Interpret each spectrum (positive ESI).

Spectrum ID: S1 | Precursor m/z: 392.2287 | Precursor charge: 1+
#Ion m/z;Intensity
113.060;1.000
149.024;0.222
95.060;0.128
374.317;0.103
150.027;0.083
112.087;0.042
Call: Low-mass fragments fit 95.060 C5H7N2+. Ranked ion formulas (unconfirmed): C19H30N5O4+ (score 0.11, explains 79%). RT = 4.0 min

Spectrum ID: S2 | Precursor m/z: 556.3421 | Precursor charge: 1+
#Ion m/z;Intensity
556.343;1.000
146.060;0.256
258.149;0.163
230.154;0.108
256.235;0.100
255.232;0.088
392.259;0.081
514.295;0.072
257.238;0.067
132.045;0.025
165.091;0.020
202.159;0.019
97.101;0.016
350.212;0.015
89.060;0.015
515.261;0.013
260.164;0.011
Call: Precursor loses C3H6 to 514.295. Low-mass fragments fit 97.101 C7H13+, 89.060 C4H9O2+. Ranked ion formulas (unconfirmed): C36H46NO4+ (score 0.14, explains 83%). RT = 6.1 min

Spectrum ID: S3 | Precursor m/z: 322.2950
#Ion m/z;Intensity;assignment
89.060;1.000;
151.097;0.660;C6H15O4+
133.086;0.290;
305.268;0.285;C17H37O4+ loss of NH3
85.101;0.235;C6H13+
107.070;0.097;C4H11O3+
Call: Tentatively 2-[2-(2-undecoxyethoxy)ethoxy]ethanol, CCCCCCCCCCCOCCOCCOCCO or a related isomer (C17H36O4, [M+NH4]+). Class: Organooxygen compounds. RT = 5.5 min.
Candidates for C17H36O4 [M+NH4]+, with the chance of each: 2-[2-(2-undecoxyethoxy)ethoxy]ethanol, CCCCCCCCCCCOCCOCCOCCO, p=69%; 2-[2-[2-(9-methyldecoxy)ethoxy]ethoxy]ethanol, CC(C)CCCCCCCCOCCOCCOCCO, p=7%; not listed, p=24%

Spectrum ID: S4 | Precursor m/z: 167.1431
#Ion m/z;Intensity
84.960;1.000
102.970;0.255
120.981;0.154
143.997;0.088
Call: The ion is C11H19O+. A better scan would help confirm this. Some main peaks are unassigned, so the spectrum may be mixed. RT = 3.0 min

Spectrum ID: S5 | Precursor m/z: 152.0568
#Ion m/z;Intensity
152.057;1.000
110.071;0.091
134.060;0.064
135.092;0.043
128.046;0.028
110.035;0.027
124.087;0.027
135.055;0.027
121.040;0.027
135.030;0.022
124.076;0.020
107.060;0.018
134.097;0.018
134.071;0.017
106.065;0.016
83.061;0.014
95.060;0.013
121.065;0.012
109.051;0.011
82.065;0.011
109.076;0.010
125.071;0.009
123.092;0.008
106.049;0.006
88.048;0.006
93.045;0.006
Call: The ion is C5H6N5O+. RT = 0.4 min

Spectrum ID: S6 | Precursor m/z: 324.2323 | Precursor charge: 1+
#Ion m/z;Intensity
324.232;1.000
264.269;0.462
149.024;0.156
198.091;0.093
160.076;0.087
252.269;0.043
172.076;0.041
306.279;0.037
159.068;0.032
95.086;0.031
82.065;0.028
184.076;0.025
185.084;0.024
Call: Low-mass fragments fit 95.086 C7H11+, 82.065 C5H8N+. RT = 5.5 min

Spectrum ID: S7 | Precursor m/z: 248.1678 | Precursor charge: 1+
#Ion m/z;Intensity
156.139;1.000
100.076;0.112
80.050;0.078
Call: Ranked ion formulas (unconfirmed): C12H26NO2S+ (score 0.75, explains 76%). The first would be C12H25NO2S as [M+H]+. If C12H26NO2S+: fragments: 156.139 C9H18NO+, 100.076 C5H10NO+, 80.050 C5H6N+. RT = 4.5 min

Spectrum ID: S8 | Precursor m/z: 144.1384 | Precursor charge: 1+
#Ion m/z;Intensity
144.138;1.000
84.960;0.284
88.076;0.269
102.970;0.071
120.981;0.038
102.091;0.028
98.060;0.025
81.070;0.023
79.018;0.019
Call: Ion C8H18NO+, likely [M+H]+ of C8H17NO; structure open. RT = 2.6 min

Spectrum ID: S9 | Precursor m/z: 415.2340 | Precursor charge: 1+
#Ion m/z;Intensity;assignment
302.150;1.000;C16H20N3O3+
86.097;0.977;C5H12N+
183.149;0.381;C10H19N2O+
188.071;0.271;C11H10NO2+
211.144;0.234;C11H19N2O2+
205.097;0.229;C11H13N2O2+
120.081;0.227;C8H10N+
171.077;0.193;C7H11N2O3+
169.134;0.090;C9H17N2O+
159.091;0.086;C10H11N2+
129.102;0.085;C6H13N2O+
110.071;0.081;C5H8N3+
86.060;0.079;C4H8NO+
84.081;0.050;C5H10N+
116.071;0.050;C5H10NO2+
143.118;0.049;C7H15N2O+
119.086;0.049;C9H11+
199.180;0.047;C11H23N2O+
115.087;0.046;C5H11N2O+
167.082;0.044;C8H11N2O2+
Call: Tentatively CC(C)CC(N)C(=O)N1CCCC1C(=O)NC(Cc1c[nH]c2ccccc12)C(=O)O or a related isomer (C22H30N4O4, [M+H]+). Class: Carboxylic acids and derivatives. RT = 2.5 min.
Candidates for C22H30N4O4 [M+H]+, with the chance of each: CC(C)CC(N)C(=O)N1CCCC1C(=O)NC(Cc1c[nH]c2ccccc12)C(=O)O, p=25%; CCC(C)C(N)C(=O)N1CCCC1C(=O)NC(Cc1c[nH]c2ccccc12)C(=O)O, p=18%; not listed, p=57%

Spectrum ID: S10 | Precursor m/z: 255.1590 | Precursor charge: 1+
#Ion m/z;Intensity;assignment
83.086;1.000;C6H11+
87.044;0.532;C4H7O2+
95.086;0.286;C7H11+
109.101;0.219;C8H13+
123.117;0.189;C9H15+
81.070;0.159;C6H9+
219.211;0.151;
107.086;0.150;C8H11+
135.117;0.140;C10H15+
121.101;0.134;C9H13+
149.133;0.120;C11H17+
97.101;0.111;C7H13+
195.138;0.060;C12H19O2+ loss of C2H4O2
93.070;0.054;C7H9+
163.148;0.054;C12H19+ loss of C2H4O4
177.164;0.048;C13H21+ loss of CH2O4
125.095;0.044;C8H13O+
97.065;0.041;C6H9O+
85.101;0.040;C6H13+
Call: Ion C14H23O4+, likely [M+H]+ of C14H22O4; structure open. RT = 5.2 min.
Candidates for C14H22O4 [M+H]+, with the chance of each: 6-(2-methylprop-2-enoyloxy)hexyl 2-methylprop-2-enoate, C=C(C)C(=O)OCCCCCCOC(=O)C(=C)C, p=47%; 6-but-2-enoyloxyhexyl but-2-enoate, CC=CC(=O)OCCCCCCOC(=O)C=CC, p=13%; C=C(C)C(=O)OCCC(C)CCOC(=O)C(=C)C, p=4%; not listed, p=36%

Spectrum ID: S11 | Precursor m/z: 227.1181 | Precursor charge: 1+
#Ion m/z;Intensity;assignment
227.118;1.000;precursor
149.071;0.558;C8H9N2O+ loss of C6H6
86.097;0.062;
121.076;0.049;C7H9N2+
115.039;0.028;
Call: Tentative composition C14H15N2O+. RT = 2.8 min

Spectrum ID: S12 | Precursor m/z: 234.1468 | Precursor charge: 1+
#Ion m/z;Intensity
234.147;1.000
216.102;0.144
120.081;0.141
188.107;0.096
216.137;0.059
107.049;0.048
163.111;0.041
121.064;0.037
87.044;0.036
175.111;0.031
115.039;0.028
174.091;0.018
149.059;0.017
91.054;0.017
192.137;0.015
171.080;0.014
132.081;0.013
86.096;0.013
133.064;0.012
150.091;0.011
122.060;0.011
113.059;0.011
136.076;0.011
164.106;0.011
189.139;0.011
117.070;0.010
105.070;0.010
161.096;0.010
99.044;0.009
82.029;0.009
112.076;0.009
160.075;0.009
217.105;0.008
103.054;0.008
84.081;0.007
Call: Precursor loses H2O to 216.137, C2H2O to 192.137. Low-mass fragments fit 132.081 C9H10N+, 91.054 C7H7+, 87.044 C4H7O2+, 86.096 C5H12N+, 84.081 C5H10N+, 82.029 C4H4NO+. RT = 3.0 min

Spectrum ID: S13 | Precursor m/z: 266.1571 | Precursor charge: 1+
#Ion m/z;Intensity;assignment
100.076;1.000;C5H10NO+
266.157;0.390;precursor
224.111;0.350;C12H18NOS+ loss of C3H6
116.053;0.307;C5H10NS+
88.022;0.127;C3H6NS+
Call: Ion C15H24NOS+, likely [M+H]+ of C15H23NOS; structure open. RT = 5.7 min

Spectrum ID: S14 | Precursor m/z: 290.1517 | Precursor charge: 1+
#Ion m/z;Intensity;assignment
290.151;1.000;precursor
123.117;0.269;C9H15+
139.112;0.233;C9H15O+
134.060;0.228;C8H8NO+
178.050;0.224;
81.070;0.207;C6H9+
258.149;0.175;
272.165;0.160;
121.101;0.152;C9H13+
93.070;0.069;C7H9+
160.040;0.055;
230.162;0.052;
146.060;0.050;C9H8NO+
176.071;0.046;
119.086;0.045;C9H11+
132.045;0.044;C8H6NO+
174.055;0.038;
101.974;0.031;
95.085;0.029;C7H11+
Call: Tentative composition C18H21NNaO+. Another ion of the same compound would help confirm this. RT = 4.4 min

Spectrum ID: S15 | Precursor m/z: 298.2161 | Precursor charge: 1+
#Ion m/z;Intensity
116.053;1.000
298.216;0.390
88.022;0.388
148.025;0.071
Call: Tentative composition C20H28NO+. This spectrum alone may not be enough to confirm it. Some main peaks are unassigned, so the spectrum may be mixed. RT = 5.1 min

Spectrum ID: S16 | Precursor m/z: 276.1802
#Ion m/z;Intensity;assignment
101.060;1.000;C5H9O2+
173.117;0.264;C9H17O3+
258.149;0.249;
141.091;0.065;C8H13O2+
Call: Tentative composition C13H26NO5+. RT = 4.3 min

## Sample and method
Organism or sample type: Homo sapiens
Acquired on: Q Exactive
Extract: methanol-water (1:1)
Method: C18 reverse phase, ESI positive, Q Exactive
Material: tooth powder
Clinical group: no disease reported
Project: phase2 1000 teeth
